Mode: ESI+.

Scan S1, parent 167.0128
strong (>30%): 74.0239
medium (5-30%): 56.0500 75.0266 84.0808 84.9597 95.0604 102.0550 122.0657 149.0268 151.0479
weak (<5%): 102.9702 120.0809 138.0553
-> Likely inorganic or metal-containing ion. This scan alone may not settle the call. tR 0.3 min.

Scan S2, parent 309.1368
strong (>30%): 86.0964 [C5H12N+] 120.0810 [C8H10N+] 122.0713 [C6H8N3+] 170.0634 [C8H12NOS+] 188.0741 [C8H14NO2S+]
medium (5-30%): 60.0447 [C2H6NO+] 70.0654 [C4H8N+] 72.0810 [C4H10N+] 84.0445 [C4H6NO+] 84.0808 [C5H10N+] 110.0715 [C5H8N3+] 117.0674 126.0220 129.1024 [C6H13N2O+] 130.0864 [C6H12NO2+] 166.0862 [C9H12NO2+] 189.0774 272.1534
-> Tentatively Cc1ncc(C[n+]2c(CCO)sc(CCO)c2C)c(N)n1 (C14H21N4O2S, [M]+). Class: Diazines. tR 1.0 min.
Possible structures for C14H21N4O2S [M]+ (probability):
- Cc1ncc(C[n+]2c(CCO)sc(CCO)c2C)c(N)n1: 0.54
- Cc1ncc(C[n+]2c(C(C)O)sc(CCO)c2C)c(N)n1: 0.03
- none of these: 0.43

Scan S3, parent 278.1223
strong (>30%): 116.0707 [C5H10NO2+] 136.0759 [C8H10NO+] 278.1230 [C11H20NO7+ (precursor)]
medium (5-30%): 60.0812 [C3H10N+] 70.0654 [C4H8N+] 72.0810 [C4H10N+] 73.0286 [C3H5O2+] 84.0809 [C5H10N+] 86.0965 [C5H12N+] 113.0234 [C5H5O3+] 119.0494 [C8H7O+] 155.0339 173.0445 [C7H9O5+] 201.0395 [C8H9O6+ loss of C3H11NO] 219.0499 [C8H11O7+ loss of C3H9N] 251.0437
weak (<5%): 114.0551 [C5H8NO2+] 137.0795
-> Ion formula probably C11H20NO7+. tR 0.7 min.

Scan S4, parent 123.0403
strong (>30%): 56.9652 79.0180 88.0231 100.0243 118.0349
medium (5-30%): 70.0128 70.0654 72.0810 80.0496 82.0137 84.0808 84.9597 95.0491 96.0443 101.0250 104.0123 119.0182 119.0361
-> Likely magnesium adduct ion: MgC4H7N2O+. This scan alone may not settle the call. tR 0.8 min.

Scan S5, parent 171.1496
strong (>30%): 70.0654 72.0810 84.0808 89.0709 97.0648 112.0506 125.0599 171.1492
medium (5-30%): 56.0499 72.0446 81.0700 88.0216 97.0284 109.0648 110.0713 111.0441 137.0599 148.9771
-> The ion is C9H19N2O+. This scan alone may not settle the call. tR 1.0 min.

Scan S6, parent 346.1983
strong (>30%): 72.0810 [C4H10N+] 86.0965 [C5H12N+] 185.1650 [C10H21N2O+]
medium (5-30%): 70.0654 [C4H8N+] 87.0997 173.1285 [C8H17N2O2+] 186.1125 [C9H16NO3+] 186.1684 201.1237 [C9H17N2O3+] 213.1598 [C11H21N2O2+] 247.1292 [C10H19N2O5+ loss of C5H9NO] 293.1487 [C15H21N2O4+ loss of 2 H2O + NH3]
weak (<5%): 60.0448 [C2H6NO+] 105.0659 [C3H9N2O2+]
-> Likely formula C15H27N3O6 ([M+H]+, ion C15H28N3O6+). Class: Polypeptides. tR 0.7 min.
Possible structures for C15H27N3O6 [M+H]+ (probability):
- Val-Leu-Asp, CC(C)CC(NC(=O)C(N)C(C)C)C(=O)NC(CC(=O)O)C(=O)O: 0.11
- Val-Ile-Asp, CCC(C)C(NC(=O)C(N)C(C)C)C(=O)NC(CC(=O)O)C(=O)O: 0.05
- Leu-Val-Asp, CC(C)CC(N)C(=O)NC(C(=O)NC(CC(=O)O)C(=O)O)C(C)C: 0.03
- none of these: 0.81

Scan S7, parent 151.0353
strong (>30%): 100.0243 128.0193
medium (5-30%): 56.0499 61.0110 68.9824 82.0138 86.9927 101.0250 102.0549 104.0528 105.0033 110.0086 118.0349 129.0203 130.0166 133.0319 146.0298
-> Likely magnesium adduct ion: MgC5H7N2O2+. This scan alone may not settle the call. tR 0.5 min.

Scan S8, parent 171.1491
strong (>30%): 72.0446 [C3H6NO+ loss of C6H13N] 89.0709 [C3H9N2O+ loss of C6H10] 171.1491 [C9H19N2O+ (precursor)]
medium (5-30%): 55.0548 [C4H7+] 83.0855 [C6H11+ loss of C3H8N2O]
-> Likely formula C9H18N2O ([M+H]+, ion C9H19N2O+). tR 0.0 min.
Possible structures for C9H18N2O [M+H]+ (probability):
- 3-Cyclohexyl-1,1-dimethylurea, CN(C)C(=O)NC1CCCCC1: 0.14
- none of these: 0.86

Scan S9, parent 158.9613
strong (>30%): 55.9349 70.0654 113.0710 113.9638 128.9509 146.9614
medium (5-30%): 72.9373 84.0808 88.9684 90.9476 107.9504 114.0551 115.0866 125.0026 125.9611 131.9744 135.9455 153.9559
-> Likely iron adduct ion: FeC3H5NO3+. tR 0.3 min.

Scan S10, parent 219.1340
strong (>30%): 60.0448 [C2H6NO+] 86.0965 [C5H12N+] 90.0549 [C3H8NO2+] 132.1021 [C6H14NO2+ loss of C3H5NO2] 173.1285 [C8H17N2O2+ loss of CH2O2] 202.1077 [C9H16NO4+ loss of NH3]
medium (5-30%): 72.0446 [C3H6NO+] 72.0810 [C4H10N+] 74.0603 [C3H8NO+] 84.9597 85.0648 [C5H9O+] 103.0754 [C5H11O2+] 116.0343 [C4H6NO3+] 124.0758 [C7H10NO+ loss of C2H9NO3] 172.9527 184.0970 [C9H14NO3+ loss of H2O + NH3] 190.9638 219.1338 [C9H19N2O4+ (precursor)]
-> Tentatively Serylleucine, CC(C)CC(NC(=O)C(N)CO)C(=O)O or a related isomer (C9H18N2O4, [M+H]+). Class: Carboxylic acids and derivatives. tR 0.7 min.
Possible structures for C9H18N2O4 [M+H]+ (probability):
- Serylleucine, CC(C)CC(NC(=O)C(N)CO)C(=O)O: 0.20
- Ser-Ile, CCC(C)C(NC(=O)C(N)CO)C(=O)O: 0.19
- none of these: 0.61

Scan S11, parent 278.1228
strong (>30%): 104.1069 [C5H14NO+] 173.0445 [C7H9O5+] 221.0184 278.1227 [C11H20NO7+ (precursor)]
medium (5-30%): 60.0812 [C3H10N+] 73.0286 [C3H5O2+] 86.0964 [C5H12N+] 113.0233 [C5H5O3+] 129.0183 [C5H5O4+] 155.0338 157.0494 [C7H9O4+] 183.0289 [C8H7O5+ loss of C3H13NO2] 201.0395 [C8H9O6+ loss of C3H11NO] 219.0498 [C8H11O7+ loss of C3H9N]
weak (<5%): 111.0441 [C6H7O2+] 156.0372 174.0477 220.0529
-> The ion is C11H20NO7+. tR 0.3 min.
Possible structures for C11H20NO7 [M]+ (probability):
- C[N+](C)(C)CCOC(=O)CC(O)(CC(=O)O)C(=O)O: 0.30
- C[N+](C)(C)CCOC(=O)C(O)(CC(=O)O)CC(=O)O: 0.26
- C[N+](C)(C)CCOC(=O)CC(C(=O)O)C(O)C(=O)O: 0.06
- C[N+](C)(C)CCOC(=O)C(O)C(CC(=O)O)C(=O)O: 0.05
- none of these: 0.33

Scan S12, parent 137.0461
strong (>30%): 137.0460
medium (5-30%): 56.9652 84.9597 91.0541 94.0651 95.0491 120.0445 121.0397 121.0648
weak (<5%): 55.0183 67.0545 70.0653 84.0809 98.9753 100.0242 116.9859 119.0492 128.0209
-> Likely formula C5H4N4O ([M+H]+, ion C5H5N4O+). tR 0.7 min.

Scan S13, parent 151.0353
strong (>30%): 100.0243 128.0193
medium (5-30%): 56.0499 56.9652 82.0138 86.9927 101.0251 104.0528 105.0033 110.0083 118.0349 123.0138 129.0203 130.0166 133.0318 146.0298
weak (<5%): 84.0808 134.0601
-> Likely magnesium adduct ion: MgC5H7N2O2+. This scan alone may not settle the call. tR 0.8 min.

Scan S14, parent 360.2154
strong (>30%): 86.0964 [C5H12N+]
medium (5-30%): 70.0654 [C4H8N+] 72.0810 [C4H10N+] 74.0602 [C3H8NO+] 87.0998 119.0829 129.1023 [C6H13N2O+] 132.1019 [C6H14NO2+] 185.1649 [C10H21N2O+] 199.1807 [C11H23N2O+] 200.1282 [C10H18NO3+] 203.1028 [C8H15N2O4+] 213.1597 [C11H21N2O2+] 227.1751 [C12H23N2O2+] 230.1132 [C9H16N3O4+] 231.0970 [C9H15N2O5+] 307.1641 [C16H23N2O4+ loss of 2 H2O + NH3] 325.1751 [C16H25N2O5+ loss of H2O + NH3]
-> Tentatively Leu-Asp-Ile, CCC(C)C(NC(=O)C(CC(=O)O)NC(=O)C(N)CC(C)C)C(=O)O or a related isomer (C16H29N3O6, [M+H]+). tR 1.1 min.

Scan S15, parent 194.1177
strong (>30%): 135.0442 [C8H7O2+ loss of C3H9N] 194.1178 [C11H16NO2+ (precursor)]
medium (5-30%): 58.0656 [C3H8N+] 126.9736 131.9527 136.0496 142.9803 149.9615 172.9532 172.9797
weak (<5%): 83.9307 107.0499 [C7H7O+ loss of C4H9NO] 125.9659 140.9534 144.9846 167.9742 170.9755 190.9650
-> Ion formula probably C11H16NO2+. tR 0.3 min.
Possible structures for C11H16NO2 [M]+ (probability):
- (3-carboxyphenyl)methyl-trimethylazanium, C[N+](C)(C)Cc1cccc(C(=O)O)c1: 0.30
- (4-carboxyphenyl)methyl-trimethylazanium, C[N+](C)(C)Cc1ccc(C(=O)O)cc1: 0.05
- none of these: 0.65

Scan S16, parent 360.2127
strong (>30%): 72.0810 [C4H10N+] 86.0965 [C5H12N+] 185.1650 [C10H21N2O+]
medium (5-30%): 74.0603 [C3H8NO+] 87.0997 148.0605 [C5H10NO4+] 186.1684 199.1806 [C11H23N2O+] 213.1598 [C11H21N2O2+] 247.1284 [C10H19N2O5+]
weak (<5%): 132.1021 [C6H14NO2+]
-> Tentatively Leu-Val-Glu, CC(C)CC(N)C(=O)NC(C(=O)NC(CCC(=O)O)C(=O)O)C(C)C or a related isomer (C16H29N3O6, [M+H]+). Class: Polypeptides. tR 0.9 min.
Possible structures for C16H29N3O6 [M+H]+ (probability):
- Leu-Val-Glu, CC(C)CC(N)C(=O)NC(C(=O)NC(CCC(=O)O)C(=O)O)C(C)C: 0.08
- Val-Leu-Glu, CC(C)CC(NC(=O)C(N)C(C)C)C(=O)NC(CCC(=O)O)C(=O)O: 0.06
- none of these: 0.86

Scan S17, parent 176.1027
strong (>30%): 70.0654 [C4H8N+] 113.0710 [C5H9N2O+ loss of CH5NO2] 149.0122 159.0764 [C6H11N2O3+ loss of NH3] 160.0756 172.9524
medium (5-30%): 56.9652 60.0561 72.0810 [C4H10N+] 114.0550 [C5H8NO2+ loss of CH6N2O] 115.0867 [C5H11N2O+ loss of CH3NO2] 116.0707 [C5H10NO2+ (piece *CCCC(N)C(=O)O)] 130.0975 [C5H12N3O+ loss of CH2O2] 131.0017 154.9417 167.0227
weak (<5%): 84.9597 158.0923 [C6H12N3O2+ loss of H2O]
-> Likely Citrulline, NC(=O)NCCCC(N)C(=O)O (C6H13N3O3, [M+H]+). Class: Carboxylic acids and derivatives. tR 0.7 min.
Possible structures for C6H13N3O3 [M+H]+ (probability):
- Citrulline, NC(=O)NCCCC(N)C(=O)O: 0.86
- none of these: 0.14

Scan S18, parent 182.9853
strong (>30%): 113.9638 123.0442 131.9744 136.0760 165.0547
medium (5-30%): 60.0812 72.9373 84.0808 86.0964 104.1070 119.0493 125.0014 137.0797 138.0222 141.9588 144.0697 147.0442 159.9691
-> Likely iron adduct ion: FeC5H7N2O2+. tR 0.3 min.

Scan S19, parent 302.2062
strong (>30%): 72.0810 [C4H10N+] 86.0965 [C5H12N+] 185.1650 [C10H21N2O+]
medium (5-30%): 70.0654 [C4H8N+] 74.0602 [C3H8NO+] 84.0808 [C5H10N+] 100.0756 [C5H10NO+] 102.0913 [C5H12NO+] 116.0706 [C5H10NO2+] 127.0503 [C5H7N2O2+] 129.1023 [C6H13N2O+] 132.1021 [C6H14NO2+] 145.0972 [C6H13N2O2+] 159.1127 [C7H15N2O2+] 173.0921 [C7H13N2O3+] 189.1236 [C8H17N2O3+] 199.1807 [C11H23N2O+] 213.1598 [C11H21N2O2+ loss of C3H7NO2]
-> Tentatively Val-Ala-Ile, CCC(C)C(NC(=O)C(C)NC(=O)C(N)C(C)C)C(=O)O or a related isomer (C14H27N3O4, [M+H]+). Class: Polypeptides. tR 1.0 min.

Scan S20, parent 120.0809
strong (>30%): 120.0809 [C8H10N+ (precursor)]
medium (5-30%): 56.0499 [C3H6N+ loss of C5H4] 74.0602 93.0698 [C7H9+ loss of HCN] 102.0550 103.0542 [C8H7+ loss of NH3]
weak (<5%): 56.9652 72.0810 73.0843 84.9597 91.0541 [C7H7+ loss of CH3N] 95.0491 104.0576
-> The ion is C8H10N+. This scan alone may not settle the call. tR 0.7 min.

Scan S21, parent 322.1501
strong (>30%): 322.1490 [C13H24NO8+ (precursor)]
medium (5-30%): 70.0653 [C4H8N+] 72.0810 [C4H10N+] 86.0964 [C5H12N+] 104.0528 148.1332 [C7H18NO2+] 218.1385 [C10H20NO4+] 232.1541 [C11H22NO4+ loss of C2H2O4] 262.1281 [C11H20NO6+ loss of C2H4O2]
weak (<5%): 56.0499 [C3H6N+] 73.0286 [C3H5O2+] 84.0444 [C4H6NO+] 84.0808 [C5H10N+] 129.1023 173.1285 174.1319 244.1651 260.1492 [C12H22NO5+ loss of CH2O3]
-> Ion formula probably C13H24NO8+. tR 0.5 min.

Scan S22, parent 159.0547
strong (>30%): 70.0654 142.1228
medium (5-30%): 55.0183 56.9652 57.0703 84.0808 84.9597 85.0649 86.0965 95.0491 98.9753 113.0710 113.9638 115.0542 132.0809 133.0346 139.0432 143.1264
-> Low-mass fragments fit 115.0542 C9H7+, 84.0808 C5H10N+, 55.0183 C3H3O+. No confident formula. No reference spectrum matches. tR 0.6 min.

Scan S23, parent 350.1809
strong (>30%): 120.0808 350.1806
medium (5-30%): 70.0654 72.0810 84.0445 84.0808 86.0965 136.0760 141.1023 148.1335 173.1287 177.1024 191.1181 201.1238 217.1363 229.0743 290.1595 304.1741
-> Neutral losses: CH2O2 to 304.1741, C2H4O2 to 290.1595. Low-mass fragments fit 148.1335 C7H18NO2+, 120.0808 C8H10N+, 86.0965 C5H12N+, 84.0808 C5H10N+, 84.0445 C4H6NO+, 72.0810 C4H10N+, 70.0654 C4H8N+. Often a marker: 120.0808 (phenylalanine immonium), 86.0965 (leucine or isoleucine immonium), 70.0654 (proline immonium); isomers are possible. No confident formula. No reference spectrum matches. tR 0.9 min.

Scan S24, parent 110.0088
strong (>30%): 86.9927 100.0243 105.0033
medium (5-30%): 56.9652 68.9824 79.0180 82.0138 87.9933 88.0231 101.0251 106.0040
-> Likely magnesium adduct ion: MgC3H4NO2+. tR 0.7 min.

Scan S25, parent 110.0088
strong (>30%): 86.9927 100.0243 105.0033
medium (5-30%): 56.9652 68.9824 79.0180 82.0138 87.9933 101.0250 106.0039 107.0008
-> Likely magnesium adduct ion: MgC3H4NO2+. tR 0.5 min.

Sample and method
Source: Mus musculus
Instrument: Q-Exactive
Preparation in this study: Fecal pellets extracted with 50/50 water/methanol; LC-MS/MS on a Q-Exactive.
Run details: material: feces; genotype: LDLR knockout; extract: 50/50 water/methanol; cage: 9; dose: 4 weeks; time: collection 5; setting: In chamber; medium: high-fat diet; latitude and longitude as deposited: 32.84 N, 117.26 W; treatment: intermittent hypoxia (IHH)
Project: Mouse Fecal Metabolites
